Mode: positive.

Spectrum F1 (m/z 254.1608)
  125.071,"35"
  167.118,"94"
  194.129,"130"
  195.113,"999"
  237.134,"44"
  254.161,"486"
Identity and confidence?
[M+H]+ of C11H19N5O2; a weak lead is Verpacamide A, NC(N)=NCCCC1NC(=O)C2CCCN2C1=O or something close to it. Likely class: Carboxylic acids and derivatives. Retention 22 s.
Ranked candidates for C11H19N5O2 [M+H]+: Verpacamide A, NC(N)=NCCCC1NC(=O)C2CCCN2C1=O: 0.60; other: 0.40
Peak formulas, by exact mass: m/z 254.161 C11H20N5O2+ (precursor); m/z 237.134 C11H17N4O2+ loss of NH3; m/z 195.113 C10H15N2O2+ loss of CH5N3; m/z 194.129 C10H16N3O+ loss of CH4N2O; m/z 167.118 C9H15N2O+ loss of C2H5N3O

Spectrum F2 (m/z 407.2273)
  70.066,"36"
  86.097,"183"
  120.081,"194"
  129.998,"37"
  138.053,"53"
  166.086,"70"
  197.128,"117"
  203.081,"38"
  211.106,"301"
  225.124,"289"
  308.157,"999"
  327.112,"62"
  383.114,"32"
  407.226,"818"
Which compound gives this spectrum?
Ion formula probably C18H32N4NaO5+. This scan alone may not settle the call. Retention 26 s.
Ranked candidates for C18H32N4O5 [M+Na]+: CCC(C)C(N)C(=O)NCC(=O)N1CCCC1C(=O)NC(C(=O)O)C(C)C (in silico): 0.07; CC(C)CC(N)C(=O)NCC(=O)N1CCCC1C(=O)NC(C(=O)O)C(C)C (in silico): 0.06; other: 0.87
Peak formulas, by exact mass: m/z 407.226 C18H32N4NaO5+ (precursor); m/z 225.124 C11H17N2O3+ loss of C7H15N2NaO2; m/z 211.106 C8H16N2NaO3+ loss of C10H16N2O2; m/z 197.128 C10H17N2O2+; m/z 166.086 C9H12NO2+; m/z 138.053 C5H9NNaO2+; m/z 120.081 C8H10N+; m/z 86.097 C5H12N+

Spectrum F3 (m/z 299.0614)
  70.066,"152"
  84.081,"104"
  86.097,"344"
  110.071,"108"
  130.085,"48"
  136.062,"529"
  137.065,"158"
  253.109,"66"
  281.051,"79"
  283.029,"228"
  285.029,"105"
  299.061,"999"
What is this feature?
Precursor loses H2O to 281.051. By mass alone: 136.062 C5H6N5+, 110.071 C5H8N3+, 86.097 C5H12N+. Commonly read as 136.062 (protonated adenine), 110.071 (histidine immonium), 86.097 (leucine or isoleucine immonium), though other structures fit. Retention 27 s.

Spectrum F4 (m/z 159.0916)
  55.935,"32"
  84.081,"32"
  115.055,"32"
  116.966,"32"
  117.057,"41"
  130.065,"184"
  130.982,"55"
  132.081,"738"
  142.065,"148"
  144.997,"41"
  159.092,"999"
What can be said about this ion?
Likely formula C10H10N2 ([M+H]+, ion C10H11N2+). Retention 27 s.
Ranked candidates for C10H10N2 [M+H]+: 1,2,3,4-tetrahydropyrrolo[2,3-b]indole, c1ccc2c3c([nH]c2c1)NCC3: 0.15; other: 0.85
Peak formulas, by exact mass: m/z 159.092 C10H11N2+ (precursor); m/z 142.065 C10H8N+ loss of NH3; m/z 132.081 C9H10N+ loss of HCN; m/z 130.065 C9H8N+ loss of CH3N; m/z 115.055 C9H7+ loss of CH4N2

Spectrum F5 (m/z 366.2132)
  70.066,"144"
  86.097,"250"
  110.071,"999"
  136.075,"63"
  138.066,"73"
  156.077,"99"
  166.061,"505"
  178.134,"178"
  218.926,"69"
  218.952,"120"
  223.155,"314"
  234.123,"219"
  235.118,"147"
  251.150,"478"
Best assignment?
[M+H]+ of C17H27N5O4; a weak lead is CC(C)CC(N)C(=O)NC(Cc1cnc[nH]1)C(=O)N1CCCC1C(=O)O or something close to it. Retention 28 s.
Ranked candidates for C17H27N5O4 [M+H]+: CC(C)CC(N)C(=O)NC(Cc1cnc[nH]1)C(=O)N1CCCC1C(=O)O: 0.39; CCC(C)C(N)C(=O)NC(Cc1cnc[nH]1)C(=O)N1CCCC1C(=O)O: 0.17; other: 0.44
Peak formulas, by exact mass: m/z 251.150 C12H19N4O2+ loss of C5H9NO2; m/z 234.123 C12H16N3O2+ loss of C5H12N2O2; m/z 223.155 C11H19N4O+ loss of C6H9NO3; m/z 178.134 C10H16N3+ loss of C7H12N2O4; m/z 166.061 C7H8N3O2+; m/z 156.077 C6H10N3O2+; m/z 138.066 C6H8N3O+; m/z 136.075 C8H10NO+; m/z 110.071 C5H8N3+; m/z 86.097 C5H12N+; m/z 70.066 C4H8N+

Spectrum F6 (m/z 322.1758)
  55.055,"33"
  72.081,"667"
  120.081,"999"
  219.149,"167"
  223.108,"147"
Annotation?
Likely Val-Phe-Gly, CC(C)C(N)C(=O)NC(Cc1ccccc1)C(=O)NCC(=O)O or a close isomer (C16H23N3O4, [M+H]+). Retention 29 s.
Ranked candidates for C16H23N3O4 [M+H]+: Val-Phe-Gly, CC(C)C(N)C(=O)NC(Cc1ccccc1)C(=O)NCC(=O)O: 0.73; other: 0.27
Peak formulas, by exact mass: m/z 223.108 C11H15N2O3+ loss of C5H9NO; m/z 219.149 C13H19N2O+ loss of C3H5NO3; m/z 120.081 C8H10N+; m/z 72.081 C4H10N+

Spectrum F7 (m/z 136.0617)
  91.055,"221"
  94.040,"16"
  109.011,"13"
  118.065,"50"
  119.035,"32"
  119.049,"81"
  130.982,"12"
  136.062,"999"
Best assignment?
The ion is C5H6N5+. Retention 30 s.

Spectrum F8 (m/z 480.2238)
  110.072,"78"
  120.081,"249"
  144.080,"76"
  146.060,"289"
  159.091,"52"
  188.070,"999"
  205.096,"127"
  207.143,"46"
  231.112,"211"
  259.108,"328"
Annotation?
[M+H]+ of C25H29N5O5; a weak lead is NC(=O)CCC(N)C(=O)NC(Cc1ccccc1)C(=O)NC(Cc1c[nH]c2ccccc12)C(=O)O or something close to it. Retention 31 s.
Ranked candidates: NC(=O)CCC(N)C(=O)NC(Cc1ccccc1)C(=O)NC(Cc1c[nH]c2ccccc12)C(=O)O as [M+H]+: 0.41; O=C(CCC1NC(=O)C(Cc2ccccc2)NC1=O)NC(Cc1c[nH]c2ccccc12)C(=O)O as [M+NH4]+: 0.06; other: 0.53
Peak formulas, by exact mass: m/z 259.108 C14H15N2O3+; m/z 231.112 C11H13N5O+•; m/z 205.096 C9H11N5O+•; m/z 188.070 C11H10NO2+; m/z 159.091 C10H11N2+; m/z 146.060 C9H8NO+; m/z 144.080 C10H10N+; m/z 120.081 C8H10N+; m/z 110.072 C5H8N3+

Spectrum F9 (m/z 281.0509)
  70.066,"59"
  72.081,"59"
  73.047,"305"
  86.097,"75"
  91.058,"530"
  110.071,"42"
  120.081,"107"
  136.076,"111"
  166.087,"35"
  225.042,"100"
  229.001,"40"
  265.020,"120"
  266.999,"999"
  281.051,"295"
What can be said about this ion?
Reads as siloxane background ion. Retention 32 s.

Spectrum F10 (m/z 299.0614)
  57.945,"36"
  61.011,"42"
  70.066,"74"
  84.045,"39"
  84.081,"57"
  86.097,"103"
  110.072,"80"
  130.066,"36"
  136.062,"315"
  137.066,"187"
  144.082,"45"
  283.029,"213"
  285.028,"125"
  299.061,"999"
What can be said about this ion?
By mass alone: 136.062 C5H6N5+, 110.072 C5H8N3+, 86.097 C5H12N+, 84.081 C5H10N+. Commonly read as 136.062 (protonated adenine), 110.072 (histidine immonium), 86.097 (leucine or isoleucine immonium), though other structures fit. Retention 32 s.

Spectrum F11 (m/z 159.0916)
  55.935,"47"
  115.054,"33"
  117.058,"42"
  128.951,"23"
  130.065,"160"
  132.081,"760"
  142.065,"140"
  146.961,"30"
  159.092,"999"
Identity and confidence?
Likely formula C10H10N2 ([M+H]+, ion C10H11N2+). Retention 33 s.
Ranked candidates for C10H10N2 [M+H]+: 1,2,3,4-tetrahydropyrrolo[2,3-b]indole, c1ccc2c3c([nH]c2c1)NCC3: 0.15; other: 0.85
Peak formulas, by exact mass: m/z 159.092 C10H11N2+ (precursor); m/z 142.065 C10H8N+ loss of NH3; m/z 132.081 C9H10N+ loss of HCN; m/z 130.065 C9H8N+ loss of CH3N; m/z 115.054 C9H7+ loss of CH4N2

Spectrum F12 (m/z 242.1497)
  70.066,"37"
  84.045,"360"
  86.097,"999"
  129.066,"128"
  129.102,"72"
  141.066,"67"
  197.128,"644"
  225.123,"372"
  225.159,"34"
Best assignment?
[M+H]+ of C11H19N3O3; a weak lead is CC(C)CC1NC(=O)C(CCC(N)=O)NC1=O or something close to it. Retention 33 s.
Ranked candidates for C11H19N3O3 [M+H]+: CC(C)CC1NC(=O)C(CCC(N)=O)NC1=O: 0.64; 3-(5-butan-2-yl-3,6-dioxopiperazin-2-yl)propanamide, CCC(C)C1NC(=O)C(CCC(N)=O)NC1=O (in silico): 0.03; other: 0.33
Peak formulas, by exact mass: m/z 225.123 C11H17N2O3+ loss of NH3; m/z 197.128 C10H17N2O2+ loss of CH3NO; m/z 141.066 C6H9N2O2+ loss of C5H11NO; m/z 129.102 C6H13N2O+ loss of C5H7NO2; m/z 129.066 C5H9N2O2+ loss of C6H11NO; m/z 86.097 C5H12N+ loss of C6H8N2O3; m/z 84.045 C4H6NO+ loss of C7H14N2O2

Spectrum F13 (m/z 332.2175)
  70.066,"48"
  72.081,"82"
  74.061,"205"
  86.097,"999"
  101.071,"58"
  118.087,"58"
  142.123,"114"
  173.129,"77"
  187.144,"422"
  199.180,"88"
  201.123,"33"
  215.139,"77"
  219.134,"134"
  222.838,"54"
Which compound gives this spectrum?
[M+H]+ of C15H29N3O5; a weak lead is Ile-Thr-Val, CCC(C)C(N)C(=O)NC(C(=O)NC(C(=O)O)C(C)C)C(C)O or something close to it. Likely class: Polypeptides. Retention 34 s.
Ranked candidates for C15H29N3O5 [M+H]+: Ile-Thr-Val, CCC(C)C(N)C(=O)NC(C(=O)NC(C(=O)O)C(C)C)C(C)O: 0.41; Leu-Thr-Val, CC(C)CC(N)C(=O)NC(C(=O)NC(C(=O)O)C(C)C)C(C)O: 0.07; other: 0.52
Peak formulas, by exact mass: m/z 219.134 C9H19N2O4+ loss of C6H11NO; m/z 215.139 C10H19N2O3+ loss of C5H11NO2; m/z 199.180 C11H23N2O+ loss of C4H7NO4; m/z 187.144 C9H19N2O2+ loss of C6H11NO3; m/z 173.129 C8H17N2O2+ loss of C7H13NO3; m/z 142.123 C8H16NO+ loss of C7H14N2O4; m/z 118.087 C5H12NO2+; m/z 101.071 C4H9N2O+; m/z 86.097 C5H12N+; m/z 74.061 C3H8NO+; m/z 72.081 C4H10N+; m/z 70.066 C4H8N+

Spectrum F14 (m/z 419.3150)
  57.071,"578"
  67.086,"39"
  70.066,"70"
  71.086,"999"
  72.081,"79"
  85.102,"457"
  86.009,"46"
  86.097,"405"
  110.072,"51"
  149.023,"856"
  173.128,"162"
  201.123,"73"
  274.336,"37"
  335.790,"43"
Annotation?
By mass alone: 86.097 C5H12N+, 85.102 C6H13+, 71.086 C5H11+, 70.066 C4H8N+. Commonly read as 86.097 (leucine or isoleucine immonium), though other structures fit. Retention 34 s.

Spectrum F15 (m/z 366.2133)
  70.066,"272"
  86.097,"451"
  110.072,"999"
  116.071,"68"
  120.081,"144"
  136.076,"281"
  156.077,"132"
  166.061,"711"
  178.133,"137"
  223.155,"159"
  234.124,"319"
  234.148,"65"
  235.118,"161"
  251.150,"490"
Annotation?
[M+H]+ of C17H27N5O4; a weak lead is CC(C)CC(N)C(=O)NC(Cc1cnc[nH]1)C(=O)N1CCCC1C(=O)O or something close to it. Retention 34 s.
Ranked candidates for C17H27N5O4 [M+H]+: CC(C)CC(N)C(=O)NC(Cc1cnc[nH]1)C(=O)N1CCCC1C(=O)O: 0.39; CCC(C)C(N)C(=O)NC(Cc1cnc[nH]1)C(=O)N1CCCC1C(=O)O: 0.17; other: 0.44
Peak formulas, by exact mass: m/z 251.150 C12H19N4O2+ loss of C5H9NO2; m/z 234.124 C12H16N3O2+ loss of C5H12N2O2; m/z 223.155 C11H19N4O+ loss of C6H9NO3; m/z 166.061 C7H8N3O2+; m/z 156.077 C6H10N3O2+; m/z 136.076 C8H10NO+; m/z 120.081 C8H10N+; m/z 116.071 C5H10NO2+; m/z 110.072 C5H8N3+; m/z 86.097 C5H12N+; m/z 70.066 C4H8N+

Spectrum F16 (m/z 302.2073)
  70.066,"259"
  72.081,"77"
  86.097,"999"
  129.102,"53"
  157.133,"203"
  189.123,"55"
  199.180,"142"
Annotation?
[M+H]+ of C14H27N3O4; a weak lead is Ala-Ile-Val, CCC(C)C(NC(=O)C(C)N)C(=O)NC(C(=O)O)C(C)C or something close to it. Retention 34 s.
Ranked candidates for C14H27N3O4 [M+H]+: Ala-Ile-Val, CCC(C)C(NC(=O)C(C)N)C(=O)NC(C(=O)O)C(C)C: 0.53; Ala-Leu-Val, CC(C)CC(NC(=O)C(C)N)C(=O)NC(C(=O)O)C(C)C: 0.06; other: 0.41
Peak formulas, by exact mass: m/z 199.180 C11H23N2O+ loss of C3H5NO3; m/z 189.123 C8H17N2O3+ loss of C6H11NO; m/z 157.133 C8H17N2O+ loss of C6H11NO3; m/z 129.102 C6H13N2O+ loss of C8H15NO3; m/z 86.097 C5H12N+; m/z 72.081 C4H10N+; m/z 70.066 C4H8N+

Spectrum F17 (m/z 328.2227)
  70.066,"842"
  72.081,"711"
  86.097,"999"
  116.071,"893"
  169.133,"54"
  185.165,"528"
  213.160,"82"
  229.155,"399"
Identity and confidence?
[M+H]+ of C16H29N3O4; a weak lead is Leu-Val-Pro, CC(C)CC(N)C(=O)NC(C(=O)N1CCCC1C(=O)O)C(C)C or something close to it. Retention 36 s.
Ranked candidates for C16H29N3O4 [M+H]+: Ile-Val-Pro, CCC(C)C(N)C(=O)NC(C(=O)N1CCCC1C(=O)O)C(C)C: 0.14; Leu-Val-Pro, CC(C)CC(N)C(=O)NC(C(=O)N1CCCC1C(=O)O)C(C)C: 0.06; Val-Ile-Pro, CCC(C)C(NC(=O)C(N)C(C)C)C(=O)N1CCCC1C(=O)O: 0.06; other: 0.74
Peak formulas, by exact mass: m/z 229.155 C11H21N2O3+ loss of C5H9NO; m/z 213.160 C11H21N2O2+ loss of C5H9NO2; m/z 185.165 C10H21N2O+ loss of C6H9NO3; m/z 169.133 C9H17N2O+ loss of C7H13NO3; m/z 116.071 C5H10NO2+; m/z 86.097 C5H12N+; m/z 72.081 C4H10N+; m/z 70.066 C4H8N+

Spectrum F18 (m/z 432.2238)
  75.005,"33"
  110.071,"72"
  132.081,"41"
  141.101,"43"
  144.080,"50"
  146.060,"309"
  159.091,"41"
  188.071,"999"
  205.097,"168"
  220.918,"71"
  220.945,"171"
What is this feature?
[M+H]+ of C21H29N5O5; a weak lead is CC(C)CC(NC(=O)C(N)CC(N)=O)C(=O)NC(Cc1c[nH]c2ccccc12)C(=O)O or something close to it. Retention 36 s.
Ranked candidates for C21H29N5O5 [M+H]+: CC(C)CC(NC(=O)C(N)CC(N)=O)C(=O)NC(Cc1c[nH]c2ccccc12)C(=O)O: 0.22; CCC(C)C(NC(=O)C(N)CC(N)=O)C(=O)NC(Cc1c[nH]c2ccccc12)C(=O)O: 0.07; other: 0.71
Peak formulas, by exact mass: m/z 205.097 C11H13N2O2+; m/z 188.071 C11H10NO2+; m/z 159.091 C10H11N2+; m/z 146.060 C9H8NO+; m/z 144.080 C10H10N+; m/z 132.081 C9H10N+; m/z 110.071 C5H8N3+

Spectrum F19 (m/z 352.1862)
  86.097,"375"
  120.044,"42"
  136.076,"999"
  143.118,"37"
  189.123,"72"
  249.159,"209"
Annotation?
[M+H]+ of C17H25N3O5; a weak lead is Tyr-Leu-Gly, CC(C)CC(NC(=O)C(N)Cc1ccc(O)cc1)C(=O)NCC(=O)O or something close to it. Retention 37 s.
Ranked candidates for C17H25N3O5 [M+H]+: Tyr-Leu-Gly, CC(C)CC(NC(=O)C(N)Cc1ccc(O)cc1)C(=O)NCC(=O)O: 0.40; Tyr-Ile-Gly, CCC(C)C(NC(=O)C(N)Cc1ccc(O)cc1)C(=O)NCC(=O)O: 0.11; other: 0.49
Peak formulas, by exact mass: m/z 249.159 C14H21N2O2+ loss of C3H5NO3; m/z 189.123 C8H17N2O3+ loss of C9H9NO2; m/z 136.076 C8H10NO+; m/z 120.044 C7H6NO+; m/z 86.097 C5H12N+

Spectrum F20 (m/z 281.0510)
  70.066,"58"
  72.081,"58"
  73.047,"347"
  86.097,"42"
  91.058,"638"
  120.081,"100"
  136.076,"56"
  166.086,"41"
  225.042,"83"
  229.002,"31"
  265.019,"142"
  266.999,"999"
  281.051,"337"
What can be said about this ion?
Reads as siloxane background ion. Retention 37 s.

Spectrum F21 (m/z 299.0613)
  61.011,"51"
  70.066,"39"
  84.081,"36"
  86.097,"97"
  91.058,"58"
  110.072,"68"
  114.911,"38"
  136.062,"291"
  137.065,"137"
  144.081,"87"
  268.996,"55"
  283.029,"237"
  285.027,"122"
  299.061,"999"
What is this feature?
By mass alone: 144.081 C10H10N+, 136.062 C5H6N5+, 110.072 C5H8N3+, 86.097 C5H12N+, 84.081 C5H10N+, 70.066 C4H8N+. Commonly read as 136.062 (protonated adenine), 110.072 (histidine immonium), 86.097 (leucine or isoleucine immonium), though other structures fit. Retention 38 s.

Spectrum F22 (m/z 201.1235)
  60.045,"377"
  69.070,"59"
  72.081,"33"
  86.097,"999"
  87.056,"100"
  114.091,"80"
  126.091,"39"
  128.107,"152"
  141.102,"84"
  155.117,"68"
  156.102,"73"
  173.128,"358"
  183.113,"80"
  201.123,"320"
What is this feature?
Likely formula C9H16N2O3 ([M+H]+, ion C9H17N2O3+). Retention 38 s.
Ranked candidates: CC(C)CC1N=C(O)C(CO)N=C1O as [M+H]+: 0.30; Cyclo-(Ile-Ser), CCC(C)C1NC(=O)C(CO)NC1=O as [M+H]+: 0.14; Serylleucine, CC(C)CC(NC(=O)C(N)CO)C(=O)O as [M+H-H2O]+: 0.05; other: 0.51
Peak formulas, by exact mass: m/z 201.123 C9H17N2O3+ (precursor); m/z 183.113 C9H15N2O2+ loss of H2O; m/z 173.128 C8H17N2O2+ loss of CO; m/z 156.102 C8H14NO2+ loss of CH3NO; m/z 155.117 C8H15N2O+ loss of CH2O2; m/z 141.102 C7H13N2O+ loss of C2H4O2; m/z 128.107 C7H14NO+ loss of C2H3NO2; m/z 114.091 C6H12NO+ loss of C3H5NO2; m/z 87.056 C3H7N2O+ loss of C6H10O2; m/z 86.097 C5H12N+ loss of C4H5NO3; m/z 69.070 C5H9+ loss of C4H8N2O3; m/z 60.045 C2H6NO+ loss of C7H11NO2

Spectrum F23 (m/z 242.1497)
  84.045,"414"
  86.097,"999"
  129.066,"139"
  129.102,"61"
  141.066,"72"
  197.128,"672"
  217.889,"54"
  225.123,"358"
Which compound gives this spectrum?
[M+H]+ of C11H19N3O3; a weak lead is CC(C)CC1NC(=O)C(CCC(N)=O)NC1=O or something close to it. Retention 38 s.
Ranked candidates for C11H19N3O3 [M+H]+: CC(C)CC1NC(=O)C(CCC(N)=O)NC1=O: 0.64; 3-(5-butan-2-yl-3,6-dioxopiperazin-2-yl)propanamide, CCC(C)C1NC(=O)C(CCC(N)=O)NC1=O (in silico): 0.03; other: 0.33
Peak formulas, by exact mass: m/z 225.123 C11H17N2O3+ loss of NH3; m/z 197.128 C10H17N2O2+ loss of CH3NO; m/z 141.066 C6H9N2O2+ loss of C5H11NO; m/z 129.102 C6H13N2O+ loss of C5H7NO2; m/z 129.066 C5H9N2O2+ loss of C6H11NO; m/z 86.097 C5H12N+ loss of C6H8N2O3; m/z 84.045 C4H6NO+ loss of C7H14N2O2

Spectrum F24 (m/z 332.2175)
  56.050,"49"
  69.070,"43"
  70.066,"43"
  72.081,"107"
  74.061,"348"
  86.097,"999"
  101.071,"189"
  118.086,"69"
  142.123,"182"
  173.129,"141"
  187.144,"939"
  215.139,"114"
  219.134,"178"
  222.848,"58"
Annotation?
[M+H]+ of C15H29N3O5; a weak lead is Ile-Thr-Val, CCC(C)C(N)C(=O)NC(C(=O)NC(C(=O)O)C(C)C)C(C)O or something close to it. Likely class: Polypeptides. Retention 39 s.
Ranked candidates for C15H29N3O5 [M+H]+: Ile-Thr-Val, CCC(C)C(N)C(=O)NC(C(=O)NC(C(=O)O)C(C)C)C(C)O: 0.41; Leu-Thr-Val, CC(C)CC(N)C(=O)NC(C(=O)NC(C(=O)O)C(C)C)C(C)O: 0.07; other: 0.52
Peak formulas, by exact mass: m/z 219.134 C9H19N2O4+ loss of C6H11NO; m/z 215.139 C10H19N2O3+ loss of C5H11NO2; m/z 187.144 C9H19N2O2+ loss of C6H11NO3; m/z 173.129 C8H17N2O2+ loss of C7H13NO3; m/z 142.123 C8H16NO+ loss of C7H14N2O4; m/z 118.086 C5H12NO2+; m/z 101.071 C4H9N2O+; m/z 86.097 C5H12N+; m/z 74.061 C3H8NO+; m/z 72.081 C4H10N+; m/z 70.066 C4H8N+; m/z 69.070 C5H9+; m/z 56.050 C3H6N+

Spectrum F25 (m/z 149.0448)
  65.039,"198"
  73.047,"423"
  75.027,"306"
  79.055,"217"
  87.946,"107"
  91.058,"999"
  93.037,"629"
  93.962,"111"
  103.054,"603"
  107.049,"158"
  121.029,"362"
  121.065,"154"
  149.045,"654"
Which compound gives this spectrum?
By mass alone: 79.055 C6H7+. Retention 39 s.

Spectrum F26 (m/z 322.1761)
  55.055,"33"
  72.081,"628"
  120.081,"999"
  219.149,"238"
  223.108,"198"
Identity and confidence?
Likely Val-Phe-Gly, CC(C)C(N)C(=O)NC(Cc1ccccc1)C(=O)NCC(=O)O or a close isomer (C16H23N3O4, [M+H]+). Retention 40 s.
Ranked candidates for C16H23N3O4 [M+H]+: Val-Phe-Gly, CC(C)C(N)C(=O)NC(Cc1ccccc1)C(=O)NCC(=O)O: 0.73; other: 0.27
Peak formulas, by exact mass: m/z 223.108 C11H15N2O3+ loss of C5H9NO; m/z 219.149 C13H19N2O+ loss of C3H5NO3; m/z 120.081 C8H10N+; m/z 72.081 C4H10N+

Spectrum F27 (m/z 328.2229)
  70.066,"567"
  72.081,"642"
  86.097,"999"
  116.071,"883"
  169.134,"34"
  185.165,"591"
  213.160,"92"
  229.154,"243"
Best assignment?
[M+H]+ of C16H29N3O4; a weak lead is Leu-Val-Pro, CC(C)CC(N)C(=O)NC(C(=O)N1CCCC1C(=O)O)C(C)C or something close to it. Retention 41 s.
Ranked candidates for C16H29N3O4 [M+H]+: Ile-Val-Pro, CCC(C)C(N)C(=O)NC(C(=O)N1CCCC1C(=O)O)C(C)C: 0.10; Val-Ile-Pro, CCC(C)C(NC(=O)C(N)C(C)C)C(=O)N1CCCC1C(=O)O: 0.08; Leu-Val-Pro, CC(C)CC(N)C(=O)NC(C(=O)N1CCCC1C(=O)O)C(C)C: 0.06; Val-Leu-Pro, CC(C)CC(NC(=O)C(N)C(C)C)C(=O)N1CCCC1C(=O)O: 0.04; other: 0.72
Peak formulas, by exact mass: m/z 229.154 C11H21N2O3+ loss of C5H9NO; m/z 213.160 C11H21N2O2+ loss of C5H9NO2; m/z 185.165 C10H21N2O+ loss of C6H9NO3; m/z 116.071 C5H10NO2+; m/z 86.097 C5H12N+; m/z 72.081 C4H10N+; m/z 70.066 C4H8N+

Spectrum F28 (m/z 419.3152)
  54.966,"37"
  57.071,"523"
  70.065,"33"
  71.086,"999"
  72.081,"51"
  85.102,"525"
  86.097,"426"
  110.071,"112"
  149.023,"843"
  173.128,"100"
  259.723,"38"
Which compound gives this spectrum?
By mass alone: 173.128 C8H17N2O2+, 110.071 C5H8N3+, 86.097 C5H12N+, 85.102 C6H13+, 72.081 C4H10N+, 71.086 C5H11+. Commonly read as 86.097 (leucine or isoleucine immonium), though other structures fit. Retention 42 s.

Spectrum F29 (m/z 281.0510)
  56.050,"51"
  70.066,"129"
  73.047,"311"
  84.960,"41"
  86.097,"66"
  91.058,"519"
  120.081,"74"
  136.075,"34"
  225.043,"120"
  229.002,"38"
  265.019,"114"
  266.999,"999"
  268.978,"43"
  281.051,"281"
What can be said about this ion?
Reads as siloxane background ion. Retention 43 s.

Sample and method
The study covers: Botrytis cinerea, Bacillus subtilis
Acquired on: Q Exactive HF
Method: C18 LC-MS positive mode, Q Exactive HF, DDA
Title: Botrytis-Bacillus - Interaction
